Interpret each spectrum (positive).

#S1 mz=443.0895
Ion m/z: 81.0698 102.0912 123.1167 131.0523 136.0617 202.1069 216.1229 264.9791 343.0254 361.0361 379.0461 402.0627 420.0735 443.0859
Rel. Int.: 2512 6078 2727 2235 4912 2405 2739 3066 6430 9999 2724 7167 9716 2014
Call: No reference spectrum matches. Formula: undetermined. Low-mass fragments fit 136.0617 C5H6N5+, 123.1167 C9H15+, 102.0912 C5H12NO+, 81.0698 C6H9+. Elutes at 188 s.

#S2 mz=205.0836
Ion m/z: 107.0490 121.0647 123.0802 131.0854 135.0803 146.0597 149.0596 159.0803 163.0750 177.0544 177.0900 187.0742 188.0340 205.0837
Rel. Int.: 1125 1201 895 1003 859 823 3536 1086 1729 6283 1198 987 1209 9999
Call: Best ion formula, uncertain: C10H14NaO3+. A better scan would help confirm this. Elutes at 189 s.

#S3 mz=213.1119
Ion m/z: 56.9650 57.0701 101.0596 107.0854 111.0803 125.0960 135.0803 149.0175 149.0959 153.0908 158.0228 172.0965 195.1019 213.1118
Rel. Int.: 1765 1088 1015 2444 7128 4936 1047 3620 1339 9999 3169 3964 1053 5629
assignment: - [C4H9+] [C5H9O2+] [C8H11+] [C7H11O+] [C8H13O+] [C9H11O+] - [C10H13O+] [C9H13O2+] - - [C11H15O3+] [precursor]
Call: Likely formula C11H16O4 ([M+H]+, ion C11H17O4+). Elutes at 193 s.

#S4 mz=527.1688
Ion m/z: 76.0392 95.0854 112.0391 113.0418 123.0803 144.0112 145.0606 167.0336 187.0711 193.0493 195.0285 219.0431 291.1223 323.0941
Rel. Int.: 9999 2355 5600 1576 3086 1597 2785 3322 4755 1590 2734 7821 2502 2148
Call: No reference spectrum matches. Formula: undetermined. Low-mass fragments fit 145.0606 C5H9N2O3+, 123.0803 C8H11O+, 112.0391 C5H6NO2+, 95.0854 C7H11+, 76.0392 C2H6NO2+. Elutes at 195 s.

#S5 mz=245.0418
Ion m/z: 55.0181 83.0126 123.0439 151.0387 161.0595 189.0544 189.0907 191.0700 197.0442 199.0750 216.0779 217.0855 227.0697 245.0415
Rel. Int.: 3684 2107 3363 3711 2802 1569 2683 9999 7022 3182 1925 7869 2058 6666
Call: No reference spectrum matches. Formula: undetermined. Low-mass fragments fit 123.0439 C7H7O2+, 83.0126 C4H3O2+, 55.0181 C3H3O+. Elutes at 197 s.

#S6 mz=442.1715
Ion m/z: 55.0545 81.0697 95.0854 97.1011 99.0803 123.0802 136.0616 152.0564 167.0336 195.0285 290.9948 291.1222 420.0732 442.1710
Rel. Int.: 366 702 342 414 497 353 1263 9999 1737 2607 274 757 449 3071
assignment: - [C6H9+] - [C7H13+] [C6H11O+] - [C5H6N5+] [C5H6N5O+] [C8H7O4+] [C9H7O5+] - [C16H19O5+] - [precursor]
Call: Likely formula C21H23N5O6 ([M+H]+, ion C21H24N5O6+). Elutes at 197 s.

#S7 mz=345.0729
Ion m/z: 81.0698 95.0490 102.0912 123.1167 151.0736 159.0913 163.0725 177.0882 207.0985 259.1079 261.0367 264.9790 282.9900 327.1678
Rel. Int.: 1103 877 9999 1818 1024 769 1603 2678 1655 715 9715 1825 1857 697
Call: Ion formula C16H18KO6+; adduct and structure open. Another ion of the same compound would help confirm this. Elutes at 201 s.

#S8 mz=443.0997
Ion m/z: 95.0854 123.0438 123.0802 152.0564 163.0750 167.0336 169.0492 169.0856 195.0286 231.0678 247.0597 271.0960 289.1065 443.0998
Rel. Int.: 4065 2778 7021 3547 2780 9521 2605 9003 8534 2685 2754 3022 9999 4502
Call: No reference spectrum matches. Candidate ion formulas, none certain: C19H23O10S+ (95% of fragment height); C22H20ClN2O6+ (95% of fragment height). Assuming C19H23O10S+: assigned ions: 289.1065 C16H17O5+, 271.0960 C16H15O4+, 247.0597 C13H11O5+, 231.0678 C10H15O4S+, 195.0286 C9H7O5+, 169.0856 C9H13O3+, 169.0492 C8H9O4+, 167.0336 C8H7O4+, 163.0750 C10H11O2+, 123.0802 C8H11O+, 123.0438 C7H7O2+, 95.0854 C7H11+. Elutes at 202 s.

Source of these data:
Source given for the study: Alternaria
MS platform: Q Exactive
Material: fungal culture extract
Extract: ethyl acetate
Time: 3 weeks
Method: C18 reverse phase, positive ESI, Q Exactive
Study: Chemical and Genetic Fungal Diversity
